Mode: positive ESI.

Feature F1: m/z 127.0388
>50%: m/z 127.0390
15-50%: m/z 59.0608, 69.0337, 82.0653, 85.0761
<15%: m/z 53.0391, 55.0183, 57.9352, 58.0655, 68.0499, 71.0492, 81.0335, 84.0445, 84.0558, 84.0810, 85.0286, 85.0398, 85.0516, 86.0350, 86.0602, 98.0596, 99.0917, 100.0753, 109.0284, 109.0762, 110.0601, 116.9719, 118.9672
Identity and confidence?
Ion formula probably C6H7O3+. Eluted at 8.9 min.

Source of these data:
Source given for the study: C57BL/6N
Mass spectrometer: Q Exactive
Extract: methanol-water (1:1)
Method: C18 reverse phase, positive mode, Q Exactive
Latitude and longitude as deposited: 42.06 N, 87.67 W
Time: post stress
Material: control food
Dataset: ONR Primary - Stool
